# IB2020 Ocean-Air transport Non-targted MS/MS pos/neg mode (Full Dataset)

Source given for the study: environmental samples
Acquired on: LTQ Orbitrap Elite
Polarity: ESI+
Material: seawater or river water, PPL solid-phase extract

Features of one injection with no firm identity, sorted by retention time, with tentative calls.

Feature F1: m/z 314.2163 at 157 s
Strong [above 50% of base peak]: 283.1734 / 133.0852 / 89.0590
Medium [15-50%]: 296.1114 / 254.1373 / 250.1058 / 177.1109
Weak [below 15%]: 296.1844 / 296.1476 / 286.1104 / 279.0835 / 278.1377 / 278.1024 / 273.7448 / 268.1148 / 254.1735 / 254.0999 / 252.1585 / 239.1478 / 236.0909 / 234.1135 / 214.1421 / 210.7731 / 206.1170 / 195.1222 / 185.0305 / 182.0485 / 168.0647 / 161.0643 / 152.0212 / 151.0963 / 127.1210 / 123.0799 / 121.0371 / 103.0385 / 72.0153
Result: Ion C13H32NO7+, likely [M+NH4]+ of C13H28O7; structure open. Confidence 0.81.
Structure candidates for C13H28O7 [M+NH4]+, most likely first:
  hexaethylene glycol monomethyl ether, COCCOCCOCCOCCOCCOCCO (0.34)
  OCCCOCCOCCOCCOCCOCCO (0.07)
  none of these (0.59)

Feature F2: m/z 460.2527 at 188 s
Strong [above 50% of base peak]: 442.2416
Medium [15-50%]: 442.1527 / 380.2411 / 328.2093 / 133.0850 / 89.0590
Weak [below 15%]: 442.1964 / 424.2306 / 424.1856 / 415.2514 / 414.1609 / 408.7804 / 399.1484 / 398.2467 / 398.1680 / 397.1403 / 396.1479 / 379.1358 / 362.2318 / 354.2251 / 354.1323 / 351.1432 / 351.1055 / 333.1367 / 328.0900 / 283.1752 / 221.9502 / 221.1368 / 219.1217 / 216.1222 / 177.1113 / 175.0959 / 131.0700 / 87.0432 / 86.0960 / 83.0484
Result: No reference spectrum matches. Formula candidates: C22H38NO9+ 0.92. The first would be C22H37NO9 as [M+H]+. If C22H38NO9+: main product ions: 442.2416 C22H36NO8+, 380.2411 C21H34NO5+, 133.0850 C6H13O3+. Mass differences fit H2O to 442.2416, C5H8O4 to 328.2093.

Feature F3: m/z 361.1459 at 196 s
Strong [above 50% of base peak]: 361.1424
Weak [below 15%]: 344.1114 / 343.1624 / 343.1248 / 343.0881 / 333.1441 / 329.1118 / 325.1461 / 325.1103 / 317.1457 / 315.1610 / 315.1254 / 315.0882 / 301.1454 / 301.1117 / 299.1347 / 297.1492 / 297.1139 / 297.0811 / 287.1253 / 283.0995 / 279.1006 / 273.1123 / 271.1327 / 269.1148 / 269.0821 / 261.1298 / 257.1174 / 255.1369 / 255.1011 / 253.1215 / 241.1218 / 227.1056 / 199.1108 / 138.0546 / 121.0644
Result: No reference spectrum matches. No formula scored well. Mass differences fit C6H6 to 283.0995. Small ions: 121.0644 C8H9O+.

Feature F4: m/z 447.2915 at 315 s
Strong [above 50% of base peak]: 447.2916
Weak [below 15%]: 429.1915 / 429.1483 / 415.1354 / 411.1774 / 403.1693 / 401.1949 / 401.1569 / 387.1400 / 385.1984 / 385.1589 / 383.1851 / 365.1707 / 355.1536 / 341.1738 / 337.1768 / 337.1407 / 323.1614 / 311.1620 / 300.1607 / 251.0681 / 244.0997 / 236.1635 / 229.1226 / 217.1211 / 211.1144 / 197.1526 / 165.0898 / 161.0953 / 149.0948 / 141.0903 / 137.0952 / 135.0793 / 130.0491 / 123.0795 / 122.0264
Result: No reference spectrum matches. No formula scored well. Small ions: 149.0948 C10H13O+, 141.0903 C8H13O2+, 137.0952 C9H13O+, 130.0491 C5H8NO3+, 123.0795 C8H11O+.

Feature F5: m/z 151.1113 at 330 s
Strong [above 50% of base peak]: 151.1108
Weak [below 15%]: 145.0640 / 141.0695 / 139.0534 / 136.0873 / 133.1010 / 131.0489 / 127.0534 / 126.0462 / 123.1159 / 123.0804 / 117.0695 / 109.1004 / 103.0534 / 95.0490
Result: The ion is C10H15O+. Confidence 0.99.
Structure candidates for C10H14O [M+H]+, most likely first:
  2,3,4,4-tetramethylcyclohexa-2,5-dien-1-one, CC1=C(C)C(C)(C)C=CC1=O (0.15)
  none of these (0.85)

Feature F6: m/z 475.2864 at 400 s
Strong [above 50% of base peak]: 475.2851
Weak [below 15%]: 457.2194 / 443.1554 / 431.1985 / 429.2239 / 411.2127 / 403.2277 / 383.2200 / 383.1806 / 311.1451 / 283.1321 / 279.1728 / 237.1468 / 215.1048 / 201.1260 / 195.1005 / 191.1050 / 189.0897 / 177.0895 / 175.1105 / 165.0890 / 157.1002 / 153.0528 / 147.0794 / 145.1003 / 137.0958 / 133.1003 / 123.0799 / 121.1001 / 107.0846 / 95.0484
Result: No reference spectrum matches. No formula scored well. Small ions: 157.1002 C12H13+, 145.1003 C11H13+, 123.0799 C8H11O+, 121.1001 C9H13+, 107.0846 C8H11+.

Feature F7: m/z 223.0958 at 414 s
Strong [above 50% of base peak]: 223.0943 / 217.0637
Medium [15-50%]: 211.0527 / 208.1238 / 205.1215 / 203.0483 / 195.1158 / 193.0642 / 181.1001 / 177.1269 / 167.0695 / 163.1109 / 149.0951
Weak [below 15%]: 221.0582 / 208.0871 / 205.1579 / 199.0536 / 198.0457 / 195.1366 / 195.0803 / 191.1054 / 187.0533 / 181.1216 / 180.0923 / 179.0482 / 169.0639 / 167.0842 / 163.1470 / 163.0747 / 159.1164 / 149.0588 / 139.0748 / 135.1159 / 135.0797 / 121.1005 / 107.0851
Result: The ion is C12H15O4+. This scan alone may not settle the call.

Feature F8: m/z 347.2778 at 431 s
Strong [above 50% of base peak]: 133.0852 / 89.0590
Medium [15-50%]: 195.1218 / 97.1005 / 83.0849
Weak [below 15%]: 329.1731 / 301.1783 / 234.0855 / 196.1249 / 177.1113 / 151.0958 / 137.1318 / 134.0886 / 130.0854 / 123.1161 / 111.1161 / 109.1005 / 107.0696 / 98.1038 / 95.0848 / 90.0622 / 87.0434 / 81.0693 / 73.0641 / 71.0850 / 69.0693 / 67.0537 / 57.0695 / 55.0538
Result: Ion C19H39O5+, likely [M+H]+ of C19H38O5; structure open. Confidence 0.84.

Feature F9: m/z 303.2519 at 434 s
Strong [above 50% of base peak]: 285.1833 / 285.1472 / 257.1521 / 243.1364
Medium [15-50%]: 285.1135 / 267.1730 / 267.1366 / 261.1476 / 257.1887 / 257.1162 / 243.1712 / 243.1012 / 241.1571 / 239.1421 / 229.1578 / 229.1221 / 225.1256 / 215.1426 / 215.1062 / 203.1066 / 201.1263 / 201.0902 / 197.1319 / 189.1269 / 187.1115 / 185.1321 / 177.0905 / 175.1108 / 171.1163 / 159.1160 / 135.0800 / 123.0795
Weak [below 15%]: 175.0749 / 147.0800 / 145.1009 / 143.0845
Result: The ion is C17H35O4+. This ion alone may not settle the call.

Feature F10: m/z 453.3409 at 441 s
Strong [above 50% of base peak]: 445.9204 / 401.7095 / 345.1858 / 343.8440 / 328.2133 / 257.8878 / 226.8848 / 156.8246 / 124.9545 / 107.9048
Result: The ion is C23H49O8+. This ion alone may not settle the call.

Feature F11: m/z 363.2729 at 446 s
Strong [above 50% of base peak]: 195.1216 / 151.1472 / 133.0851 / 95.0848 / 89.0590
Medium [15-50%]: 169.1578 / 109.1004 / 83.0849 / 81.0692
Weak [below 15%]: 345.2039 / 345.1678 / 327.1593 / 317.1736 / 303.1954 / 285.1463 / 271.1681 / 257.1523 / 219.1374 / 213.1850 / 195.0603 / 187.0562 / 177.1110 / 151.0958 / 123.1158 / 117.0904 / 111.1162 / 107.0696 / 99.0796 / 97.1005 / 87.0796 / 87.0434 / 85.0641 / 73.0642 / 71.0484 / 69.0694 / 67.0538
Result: Ion C19H39O6+, likely [M+H]+ of C19H38O6; structure open. Confidence 0.81.

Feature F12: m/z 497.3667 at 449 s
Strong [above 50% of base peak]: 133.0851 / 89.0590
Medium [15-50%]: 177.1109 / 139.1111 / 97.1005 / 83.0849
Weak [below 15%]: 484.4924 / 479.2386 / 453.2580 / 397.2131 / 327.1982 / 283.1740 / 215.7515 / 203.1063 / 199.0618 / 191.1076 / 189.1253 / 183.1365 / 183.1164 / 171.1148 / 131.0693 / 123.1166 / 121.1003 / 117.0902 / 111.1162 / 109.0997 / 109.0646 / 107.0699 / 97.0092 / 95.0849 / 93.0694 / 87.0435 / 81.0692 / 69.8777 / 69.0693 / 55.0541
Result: Peaks explained: 133.0851 C6H13O3+, 97.1005 C7H13+, 89.0590 C4H9O2+, 83.0849 C6H11+. Ion C25H53O9+, likely [M+H]+ of C25H52O9; structure open. Confidence 0.89.
Structure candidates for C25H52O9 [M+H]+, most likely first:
  CCCCCCCCCOCCOCCOCCOCCOCCOCCOCCOCCO (0.47)
  none of these (0.53)

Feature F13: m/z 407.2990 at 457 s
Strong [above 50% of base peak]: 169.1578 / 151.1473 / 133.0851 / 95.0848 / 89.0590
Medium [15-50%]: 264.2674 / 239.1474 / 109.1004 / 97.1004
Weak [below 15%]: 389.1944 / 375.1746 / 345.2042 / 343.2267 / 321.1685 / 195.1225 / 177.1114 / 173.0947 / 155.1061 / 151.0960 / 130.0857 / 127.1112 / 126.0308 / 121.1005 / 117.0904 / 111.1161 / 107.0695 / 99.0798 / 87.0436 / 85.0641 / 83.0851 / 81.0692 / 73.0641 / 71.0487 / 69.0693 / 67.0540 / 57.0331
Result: Ion C21H43O7+, likely [M+H]+ of C21H42O7; structure open. Confidence 0.74.

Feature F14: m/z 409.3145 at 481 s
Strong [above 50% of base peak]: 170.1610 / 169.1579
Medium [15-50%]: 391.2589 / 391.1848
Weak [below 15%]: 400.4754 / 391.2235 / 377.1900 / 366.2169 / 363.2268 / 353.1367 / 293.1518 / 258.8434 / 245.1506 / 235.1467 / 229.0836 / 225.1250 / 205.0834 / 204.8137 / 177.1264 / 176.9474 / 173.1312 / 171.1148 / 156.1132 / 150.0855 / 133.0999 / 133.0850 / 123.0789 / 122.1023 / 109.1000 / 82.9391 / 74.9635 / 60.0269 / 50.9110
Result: The ion is C21H45O7+. This ion alone may not settle the call.

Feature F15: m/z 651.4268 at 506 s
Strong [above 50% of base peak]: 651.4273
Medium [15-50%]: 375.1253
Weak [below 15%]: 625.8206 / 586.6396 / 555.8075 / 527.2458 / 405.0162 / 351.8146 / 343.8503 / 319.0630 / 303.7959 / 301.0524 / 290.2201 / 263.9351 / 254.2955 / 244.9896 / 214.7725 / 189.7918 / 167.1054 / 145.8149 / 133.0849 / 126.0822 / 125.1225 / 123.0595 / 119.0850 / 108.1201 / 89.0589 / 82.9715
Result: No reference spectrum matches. No formula scored well. Small ions: 133.0849 C6H13O3+, 119.0850 C9H11+, 89.0589 C4H9O2+. Commonly read as 133.0849 (polyethylene glycol unit), 89.0589 (polyethylene glycol unit), though other structures fit.

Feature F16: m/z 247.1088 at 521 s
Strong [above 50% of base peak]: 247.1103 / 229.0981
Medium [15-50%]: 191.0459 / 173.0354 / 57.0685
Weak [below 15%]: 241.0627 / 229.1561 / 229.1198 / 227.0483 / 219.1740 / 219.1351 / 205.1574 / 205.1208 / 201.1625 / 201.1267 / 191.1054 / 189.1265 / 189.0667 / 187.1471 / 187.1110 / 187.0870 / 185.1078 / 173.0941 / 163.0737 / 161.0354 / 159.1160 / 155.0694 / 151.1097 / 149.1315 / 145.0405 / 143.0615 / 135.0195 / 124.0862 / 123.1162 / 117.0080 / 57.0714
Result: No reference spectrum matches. Formula candidates: C11H20O4P+ 0.19. Mass differences fit H2O to 229.0981, C4H8 to 191.0459. Small ions: 155.0694 C8H11O3+, 149.1315 C11H17+.
